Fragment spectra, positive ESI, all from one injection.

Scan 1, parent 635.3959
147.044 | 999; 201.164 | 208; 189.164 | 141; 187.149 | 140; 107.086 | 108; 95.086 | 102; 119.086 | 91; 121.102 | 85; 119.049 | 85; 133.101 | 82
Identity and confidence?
Low-mass fragments fit 95.086 C7H11+. Formula: undetermined. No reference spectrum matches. Eluted at 5.1 min.

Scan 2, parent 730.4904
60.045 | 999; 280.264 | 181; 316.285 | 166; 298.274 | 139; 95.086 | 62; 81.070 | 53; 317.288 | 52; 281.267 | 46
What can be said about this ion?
Low-mass fragments fit 95.086 C7H11+, 81.070 C6H9+, 60.045 C2H6NO+. Formula: undetermined. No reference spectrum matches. Eluted at 4.8 min.

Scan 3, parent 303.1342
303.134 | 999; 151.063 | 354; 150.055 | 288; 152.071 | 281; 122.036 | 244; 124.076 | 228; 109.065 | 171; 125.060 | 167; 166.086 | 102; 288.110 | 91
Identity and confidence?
Possibly a dimer of the ion at 152.071. Formula: undetermined. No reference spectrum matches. Eluted at 4.7 min.

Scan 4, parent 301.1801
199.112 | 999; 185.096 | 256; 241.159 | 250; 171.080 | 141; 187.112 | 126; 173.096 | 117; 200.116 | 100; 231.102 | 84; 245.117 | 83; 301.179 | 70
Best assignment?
Formula: undetermined. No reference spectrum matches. Eluted at 4.9 min.

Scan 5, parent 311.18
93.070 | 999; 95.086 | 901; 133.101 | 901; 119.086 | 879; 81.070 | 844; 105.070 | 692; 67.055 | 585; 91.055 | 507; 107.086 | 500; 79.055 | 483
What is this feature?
Low-mass fragments fit 107.086 C8H11+, 105.070 C8H9+, 95.086 C7H11+, 93.070 C7H9+, 91.055 C7H7+, 81.070 C6H9+, 79.055 C6H7+, 67.055 C5H7+. Formula: undetermined. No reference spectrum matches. Eluted at 4.8 min.

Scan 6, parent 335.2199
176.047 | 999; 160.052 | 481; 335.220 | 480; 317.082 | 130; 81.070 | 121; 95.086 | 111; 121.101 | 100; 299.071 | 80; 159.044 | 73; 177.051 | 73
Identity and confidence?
Low-mass fragments fit 81.070 C6H9+. Formula: undetermined. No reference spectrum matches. Eluted at 4.9 min.

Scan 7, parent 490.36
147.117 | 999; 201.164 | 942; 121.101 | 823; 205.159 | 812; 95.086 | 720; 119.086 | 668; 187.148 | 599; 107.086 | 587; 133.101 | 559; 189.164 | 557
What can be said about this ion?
Tentative composition C30H49O5+. What was isolated is the M+1 isotope of that ion. Eluted at 4.7 min.

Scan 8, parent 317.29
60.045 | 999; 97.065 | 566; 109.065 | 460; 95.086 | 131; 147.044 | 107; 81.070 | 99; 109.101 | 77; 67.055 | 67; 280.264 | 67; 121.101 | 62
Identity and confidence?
Low-mass fragments fit 81.070 C6H9+, 67.055 C5H7+, 60.045 C2H6NO+. Formula: undetermined. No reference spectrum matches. Eluted at 4.7 min.

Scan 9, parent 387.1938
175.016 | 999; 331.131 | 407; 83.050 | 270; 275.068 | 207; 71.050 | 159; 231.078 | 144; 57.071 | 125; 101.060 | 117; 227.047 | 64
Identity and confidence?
Low-mass fragments fit 57.071 C4H9+. Formula: undetermined. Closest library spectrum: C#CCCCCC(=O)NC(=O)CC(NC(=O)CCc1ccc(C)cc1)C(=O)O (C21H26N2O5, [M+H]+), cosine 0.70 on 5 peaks; too weak to name it. Eluted at 4.8 min.

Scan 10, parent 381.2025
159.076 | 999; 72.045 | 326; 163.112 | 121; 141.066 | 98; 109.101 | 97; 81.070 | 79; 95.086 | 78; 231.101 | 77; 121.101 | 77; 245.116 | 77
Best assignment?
Low-mass fragments fit 81.070 C6H9+, 72.045 C3H6NO+. Formula: undetermined. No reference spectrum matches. Eluted at 4.9 min.

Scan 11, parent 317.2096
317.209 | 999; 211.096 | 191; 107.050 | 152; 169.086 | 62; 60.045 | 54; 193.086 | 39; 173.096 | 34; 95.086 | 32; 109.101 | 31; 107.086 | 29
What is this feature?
Low-mass fragments fit 107.086 C8H11+, 95.086 C7H11+, 60.045 C2H6NO+. Formula: undetermined. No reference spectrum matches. Eluted at 4.7 min.

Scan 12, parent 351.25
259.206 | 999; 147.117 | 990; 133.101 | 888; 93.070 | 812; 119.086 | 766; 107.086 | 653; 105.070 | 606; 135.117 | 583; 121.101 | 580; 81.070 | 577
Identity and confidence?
Low-mass fragments fit 93.070 C7H9+, 81.070 C6H9+. Formula: undetermined. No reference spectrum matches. Eluted at 5.0 min.

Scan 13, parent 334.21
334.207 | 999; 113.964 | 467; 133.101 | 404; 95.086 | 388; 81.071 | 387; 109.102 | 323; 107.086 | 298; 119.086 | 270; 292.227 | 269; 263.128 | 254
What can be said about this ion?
Low-mass fragments fit 109.102 C8H13+, 95.086 C7H11+, 81.071 C6H9+. Formula: undetermined. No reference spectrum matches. Eluted at 4.6 min.

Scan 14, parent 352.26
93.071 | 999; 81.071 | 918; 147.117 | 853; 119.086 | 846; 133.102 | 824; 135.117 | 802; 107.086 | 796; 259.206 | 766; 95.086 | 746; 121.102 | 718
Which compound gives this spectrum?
Tentative composition C21H35O4+. What was isolated is the M+1 isotope of that ion. Eluted at 5.0 min.

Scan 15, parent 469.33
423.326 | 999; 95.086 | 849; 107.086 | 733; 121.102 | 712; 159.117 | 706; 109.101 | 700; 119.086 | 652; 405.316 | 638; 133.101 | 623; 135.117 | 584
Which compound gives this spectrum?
Low-mass fragments fit 95.086 C7H11+. Formula: undetermined. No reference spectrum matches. Eluted at 4.8 min.

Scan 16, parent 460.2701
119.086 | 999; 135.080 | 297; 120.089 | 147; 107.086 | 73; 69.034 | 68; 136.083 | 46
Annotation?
Formula: undetermined. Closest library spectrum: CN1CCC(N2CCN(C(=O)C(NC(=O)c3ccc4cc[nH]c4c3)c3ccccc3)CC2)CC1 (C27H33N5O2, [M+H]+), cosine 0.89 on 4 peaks; too weak to name it. Eluted at 4.9 min.

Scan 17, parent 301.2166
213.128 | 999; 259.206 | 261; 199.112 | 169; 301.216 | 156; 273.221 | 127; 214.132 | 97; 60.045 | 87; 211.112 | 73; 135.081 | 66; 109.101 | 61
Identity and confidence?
Low-mass fragments fit 60.045 C2H6NO+. Formula: undetermined. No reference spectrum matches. Eluted at 5.1 min.

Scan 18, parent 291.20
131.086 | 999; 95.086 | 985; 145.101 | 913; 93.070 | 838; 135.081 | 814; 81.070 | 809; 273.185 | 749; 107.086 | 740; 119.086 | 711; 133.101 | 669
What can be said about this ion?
Low-mass fragments fit 81.070 C6H9+. Formula: undetermined. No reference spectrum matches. Eluted at 4.6 min.

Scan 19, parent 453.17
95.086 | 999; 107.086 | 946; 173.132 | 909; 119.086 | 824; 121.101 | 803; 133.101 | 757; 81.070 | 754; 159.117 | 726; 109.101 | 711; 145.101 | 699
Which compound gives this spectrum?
Low-mass fragments fit 81.070 C6H9+. Formula: undetermined. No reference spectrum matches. Eluted at 4.9 min.

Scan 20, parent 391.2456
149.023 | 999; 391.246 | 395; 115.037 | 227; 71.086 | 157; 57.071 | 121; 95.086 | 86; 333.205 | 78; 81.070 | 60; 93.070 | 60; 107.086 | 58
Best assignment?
Low-mass fragments fit 71.086 C5H11+, 57.071 C4H9+. Formula: undetermined. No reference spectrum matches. Eluted at 4.9 min.

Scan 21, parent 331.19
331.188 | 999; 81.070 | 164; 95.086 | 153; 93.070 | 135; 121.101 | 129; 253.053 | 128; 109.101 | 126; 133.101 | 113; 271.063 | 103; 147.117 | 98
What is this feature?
Low-mass fragments fit 95.086 C7H11+, 81.070 C6H9+. Formula: undetermined. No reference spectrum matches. Eluted at 4.6 min.

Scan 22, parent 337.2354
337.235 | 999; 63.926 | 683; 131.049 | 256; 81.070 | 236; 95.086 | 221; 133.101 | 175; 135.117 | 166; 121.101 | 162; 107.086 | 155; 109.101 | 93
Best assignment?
Low-mass fragments fit 107.086 C8H11+, 81.070 C6H9+. Formula: undetermined. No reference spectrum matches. Eluted at 4.9 min.

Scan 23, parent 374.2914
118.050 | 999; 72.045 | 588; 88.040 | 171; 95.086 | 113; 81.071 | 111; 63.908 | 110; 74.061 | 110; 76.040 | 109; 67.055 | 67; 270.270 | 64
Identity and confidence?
Low-mass fragments fit 95.086 C7H11+, 88.040 C3H6NO2+, 81.071 C6H9+, 76.040 C2H6NO2+, 74.061 C3H8NO+, 72.045 C3H6NO+, 67.055 C5H7+. Formula: undetermined. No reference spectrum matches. Eluted at 5.1 min.

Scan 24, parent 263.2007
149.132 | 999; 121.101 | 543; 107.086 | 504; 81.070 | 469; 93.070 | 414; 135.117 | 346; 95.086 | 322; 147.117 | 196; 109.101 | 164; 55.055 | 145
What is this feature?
Low-mass fragments fit 81.070 C6H9+, 55.055 C4H7+. Formula: undetermined. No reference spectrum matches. Eluted at 4.7 min.

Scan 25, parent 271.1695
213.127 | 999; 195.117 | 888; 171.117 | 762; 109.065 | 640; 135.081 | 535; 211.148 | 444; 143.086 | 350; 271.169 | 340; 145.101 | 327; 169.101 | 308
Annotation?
Formula: undetermined. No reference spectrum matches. Eluted at 4.8 min.

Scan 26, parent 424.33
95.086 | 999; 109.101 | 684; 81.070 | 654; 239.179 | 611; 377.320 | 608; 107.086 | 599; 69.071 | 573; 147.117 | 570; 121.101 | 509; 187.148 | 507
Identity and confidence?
Tentative composition C29H43O2+. What was isolated is the M+1 isotope of that ion. Eluted at 4.7 min.

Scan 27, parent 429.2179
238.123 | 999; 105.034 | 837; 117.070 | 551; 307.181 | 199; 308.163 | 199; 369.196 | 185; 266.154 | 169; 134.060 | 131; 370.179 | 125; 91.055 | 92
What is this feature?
Formula: undetermined. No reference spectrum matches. Eluted at 4.7 min.

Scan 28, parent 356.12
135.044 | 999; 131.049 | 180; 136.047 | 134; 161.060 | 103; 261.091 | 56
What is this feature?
[M+H]+ of C20H18O6; best candidate, uncertain: Hinokinin, O=C1OCC(Cc2ccc3c(c2)OCO3)C1Cc1ccc2c(c1)OCO2. What was isolated is the M+1 isotope of that ion. Eluted at 4.7 min.

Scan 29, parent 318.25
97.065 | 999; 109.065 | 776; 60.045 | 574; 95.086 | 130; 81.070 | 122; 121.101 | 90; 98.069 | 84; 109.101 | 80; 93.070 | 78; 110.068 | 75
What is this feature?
C21H33O2+; most likely C21H32O2 as [M+H]+. No structure assigned. What was isolated is the M+1 isotope of that ion. Eluted at 4.8 min.

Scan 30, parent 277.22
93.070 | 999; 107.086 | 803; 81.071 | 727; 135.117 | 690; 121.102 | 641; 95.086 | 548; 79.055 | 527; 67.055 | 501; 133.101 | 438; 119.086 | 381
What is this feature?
Low-mass fragments fit 67.055 C5H7+. Formula: undetermined. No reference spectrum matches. Eluted at 4.8 min.

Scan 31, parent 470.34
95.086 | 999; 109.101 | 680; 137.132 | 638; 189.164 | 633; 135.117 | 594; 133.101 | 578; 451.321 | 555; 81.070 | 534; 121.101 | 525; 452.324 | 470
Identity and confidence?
Tentative composition C30H45O4+. What was isolated is the M+1 isotope of that ion. Eluted at 4.7 min.

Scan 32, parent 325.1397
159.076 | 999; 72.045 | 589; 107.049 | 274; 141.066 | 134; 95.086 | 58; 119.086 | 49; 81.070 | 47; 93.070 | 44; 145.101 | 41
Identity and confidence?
Low-mass fragments fit 72.045 C3H6NO+. Formula: undetermined. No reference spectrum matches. Eluted at 4.9 min.

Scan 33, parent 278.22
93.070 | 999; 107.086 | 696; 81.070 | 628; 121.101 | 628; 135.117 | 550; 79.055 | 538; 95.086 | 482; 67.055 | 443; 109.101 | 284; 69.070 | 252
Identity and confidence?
Tentative composition C18H29O2+. What was isolated is the M+1 isotope of that ion. Eluted at 4.9 min.

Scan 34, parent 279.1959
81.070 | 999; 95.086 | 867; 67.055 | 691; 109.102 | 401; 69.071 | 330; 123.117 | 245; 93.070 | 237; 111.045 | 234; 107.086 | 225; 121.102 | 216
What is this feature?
Low-mass fragments fit 95.086 C7H11+, 93.070 C7H9+, 81.070 C6H9+, 69.071 C5H9+, 67.055 C5H7+. Formula: undetermined. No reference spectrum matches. Eluted at 4.8 min.

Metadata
Sample origin: Euphorbiaceae
Mass spectrometer: Q-Exactive Plus
Preparation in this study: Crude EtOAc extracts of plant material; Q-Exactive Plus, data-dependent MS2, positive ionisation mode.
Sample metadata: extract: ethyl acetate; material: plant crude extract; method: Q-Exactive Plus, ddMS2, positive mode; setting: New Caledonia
Dataset: New Caledonian Euphorbiaceae part1
